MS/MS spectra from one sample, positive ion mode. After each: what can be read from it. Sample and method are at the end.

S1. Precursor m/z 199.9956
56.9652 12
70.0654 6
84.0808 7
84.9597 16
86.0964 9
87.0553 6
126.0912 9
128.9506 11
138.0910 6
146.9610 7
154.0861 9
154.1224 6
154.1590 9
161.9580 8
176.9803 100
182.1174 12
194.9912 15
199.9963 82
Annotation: Likely inorganic or metal-containing ion. Elutes at 53 s.

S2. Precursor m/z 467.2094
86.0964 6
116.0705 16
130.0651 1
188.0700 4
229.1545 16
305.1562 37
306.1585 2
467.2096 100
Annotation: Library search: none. Candidate ion formulas, none certain: C25H31N4O3S+, score 0.09. Mass differences fit C6H10O5 to 305.1562. By mass alone: 116.0705 C5H10NO2+, 86.0964 C5H12N+. Elutes at 53 s.

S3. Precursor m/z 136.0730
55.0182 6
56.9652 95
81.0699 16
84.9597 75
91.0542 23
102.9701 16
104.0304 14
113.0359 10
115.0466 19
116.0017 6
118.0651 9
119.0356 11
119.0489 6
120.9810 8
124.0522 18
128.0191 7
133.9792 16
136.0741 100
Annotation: Ion formula C6H11NNaO+; adduct and structure open. Another ion of the same compound would help confirm this. Much of the strong signal is not assigned to this ion. Elutes at 54 s.

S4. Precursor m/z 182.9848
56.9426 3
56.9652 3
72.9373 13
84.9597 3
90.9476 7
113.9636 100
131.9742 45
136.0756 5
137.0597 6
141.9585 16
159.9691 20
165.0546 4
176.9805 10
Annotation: Likely inorganic or metal-containing ion. Elutes at 56 s.

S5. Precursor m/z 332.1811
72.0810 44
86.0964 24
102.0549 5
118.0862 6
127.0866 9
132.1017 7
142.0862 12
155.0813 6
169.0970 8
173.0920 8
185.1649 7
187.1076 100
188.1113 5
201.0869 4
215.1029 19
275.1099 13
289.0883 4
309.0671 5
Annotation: Tentatively Asp-Val-Val, CC(C)C(NC(=O)C(NC(=O)C(N)CC(=O)O)C(C)C)C(=O)O or a related isomer (C14H25N3O6, [M+H]+). Likely class: Polypeptides. Elutes at 56 s.
Candidates for C14H25N3O6 [M+H]+, with the chance of each: Asp-Val-Val, CC(C)C(NC(=O)C(NC(=O)C(N)CC(=O)O)C(C)C)C(=O)O 0.62; not listed 0.38
Peak assignments: 275.1099 C10H17N3O6+•; 215.1029 C9H15N2O4+; 201.0869 C8H13N2O4+; 187.1076 C8H15N2O3+; 185.1649 C10H21N2O+; 173.0920 C7H13N2O3+; 169.0970 C8H13N2O2+; 155.0813 C7H11N2O2+; 142.0862 C7H12NO2+; 132.1017 C6H14NO2+; 127.0866 C6H11N2O+; 118.0862 C5H12NO2+; 102.0549 C4H8NO2+; 86.0964 C5H12N+; 72.0810 C4H10N+

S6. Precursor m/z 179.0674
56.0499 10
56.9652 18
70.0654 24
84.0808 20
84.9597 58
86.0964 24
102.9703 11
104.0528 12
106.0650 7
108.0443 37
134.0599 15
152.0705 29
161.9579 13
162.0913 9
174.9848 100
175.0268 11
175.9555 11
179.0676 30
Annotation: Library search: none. Formula: undetermined. By mass alone: 108.0443 C6H6NO+, 106.0650 C7H8N+. Elutes at 57 s.

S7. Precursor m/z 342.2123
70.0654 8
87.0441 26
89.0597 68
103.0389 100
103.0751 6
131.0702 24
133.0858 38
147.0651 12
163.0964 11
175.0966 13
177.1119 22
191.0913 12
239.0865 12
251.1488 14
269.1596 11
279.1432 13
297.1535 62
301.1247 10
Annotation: Tentatively CCOC(=O)COCCOCCOCCOCCOCCO or a related isomer (C14H28O8, [M+NH4]+). Elutes at 58 s.
Candidates for C14H28O8 [M+NH4]+, with the chance of each: CCOC(=O)COCCOCCOCCOCCOCCO 0.42; not listed 0.58
Peak assignments: 297.1535 C12H25O8+; 279.1432 C12H23O7+; 269.1596 C11H25O7+; 251.1488 C11H23O6+; 177.1119 C8H17O4+; 175.0966 C8H15O4+; 163.0964 C7H15O4+; 147.0651 C6H11O4+; 131.0702 C6H11O3+; 103.0751 C5H11O2+; 103.0389 C4H7O3+; 89.0597 C4H9O2+; 87.0441 C4H7O2+

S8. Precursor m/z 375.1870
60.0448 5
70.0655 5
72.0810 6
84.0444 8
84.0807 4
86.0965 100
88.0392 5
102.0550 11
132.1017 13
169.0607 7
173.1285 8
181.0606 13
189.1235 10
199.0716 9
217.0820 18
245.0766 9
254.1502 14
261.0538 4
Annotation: C15H27N4O7+; most likely C15H26N4O7 as [M+H]+. No structure assigned. Elutes at 59 s.
Peak assignments: 254.1502 C12H20N3O3+; 245.0766 C9H13N2O6+; 217.0820 C8H13N2O5+; 199.0716 C8H11N2O4+; 189.1235 C8H17N2O3+; 181.0606 C8H9N2O3+; 173.1285 C8H17N2O2+; 169.0607 C7H9N2O3+; 132.1017 C6H14NO2+; 102.0550 C4H8NO2+; 88.0392 C3H6NO2+; 86.0965 C5H12N+; 84.0807 C5H10N+; 84.0444 C4H6NO+; 72.0810 C4H10N+; 70.0655 C4H8N+; 60.0448 C2H6NO+

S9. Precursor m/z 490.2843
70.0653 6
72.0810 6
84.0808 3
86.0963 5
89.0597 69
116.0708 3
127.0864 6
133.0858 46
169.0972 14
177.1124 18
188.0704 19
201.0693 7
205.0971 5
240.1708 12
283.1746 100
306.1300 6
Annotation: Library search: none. Formula: undetermined. By mass alone: 169.0972 C8H13N2O2+, 127.0864 C6H11N2O+, 89.0597 C4H9O2+, 72.0810 C4H10N+, 70.0653 C4H8N+. Elutes at 59 s.

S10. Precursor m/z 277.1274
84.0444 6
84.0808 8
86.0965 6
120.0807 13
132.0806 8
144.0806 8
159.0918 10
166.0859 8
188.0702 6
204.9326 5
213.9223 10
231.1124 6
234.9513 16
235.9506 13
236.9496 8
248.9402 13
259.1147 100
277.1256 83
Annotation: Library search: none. Formula: undetermined. By mass alone: 144.0806 C10H10N+, 132.0806 C9H10N+, 120.0807 C8H10N+, 86.0965 C5H12N+, 84.0808 C5H10N+, 84.0444 C4H6NO+. Elutes at 60 s.

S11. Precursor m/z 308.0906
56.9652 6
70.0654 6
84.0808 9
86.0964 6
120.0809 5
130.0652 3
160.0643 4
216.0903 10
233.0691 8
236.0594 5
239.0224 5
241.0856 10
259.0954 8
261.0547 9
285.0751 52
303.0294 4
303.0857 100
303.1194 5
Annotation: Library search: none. Formula: undetermined. By mass alone: 120.0809 C8H10N+, 86.0964 C5H12N+, 84.0808 C5H10N+, 70.0654 C4H8N+. Elutes at 60 s.

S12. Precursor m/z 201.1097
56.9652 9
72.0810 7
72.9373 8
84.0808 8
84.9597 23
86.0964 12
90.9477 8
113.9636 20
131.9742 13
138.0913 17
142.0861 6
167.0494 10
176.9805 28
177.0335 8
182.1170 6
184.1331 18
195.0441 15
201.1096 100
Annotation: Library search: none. Formula: undetermined. By mass alone: 84.0808 C5H10N+, 72.0810 C4H10N+. Elutes at 60 s.

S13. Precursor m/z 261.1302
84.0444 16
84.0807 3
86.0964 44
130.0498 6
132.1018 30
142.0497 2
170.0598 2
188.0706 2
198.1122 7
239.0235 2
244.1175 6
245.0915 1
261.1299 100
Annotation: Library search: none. Formula: undetermined. By mass alone: 132.1018 C6H14NO2+, 86.0964 C5H12N+, 84.0807 C5H10N+, 84.0444 C4H6NO+. Elutes at 61 s.

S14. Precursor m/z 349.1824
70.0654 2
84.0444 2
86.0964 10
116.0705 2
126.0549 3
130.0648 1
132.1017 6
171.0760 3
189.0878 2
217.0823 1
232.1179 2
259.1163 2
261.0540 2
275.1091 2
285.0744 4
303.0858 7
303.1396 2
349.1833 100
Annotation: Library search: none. Formula: undetermined. Mass differences fit C2H6O to 303.1396. By mass alone: 171.0760 C7H11N2O3+, 132.1017 C6H14NO2+, 130.0648 C9H8N+, 126.0549 C6H8NO2+, 116.0705 C5H10NO2+, 86.0964 C5H12N+, 84.0444 C4H6NO+, 70.0654 C4H8N+. Elutes at 61 s.

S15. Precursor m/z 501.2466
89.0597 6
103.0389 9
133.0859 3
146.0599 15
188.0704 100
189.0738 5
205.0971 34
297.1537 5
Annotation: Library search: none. Formula: undetermined. By mass alone: 103.0389 C4H7O3+, 89.0597 C4H9O2+. Elutes at 61 s.

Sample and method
Organism: Homo sapiens
Acquired on: Q Exactive
Study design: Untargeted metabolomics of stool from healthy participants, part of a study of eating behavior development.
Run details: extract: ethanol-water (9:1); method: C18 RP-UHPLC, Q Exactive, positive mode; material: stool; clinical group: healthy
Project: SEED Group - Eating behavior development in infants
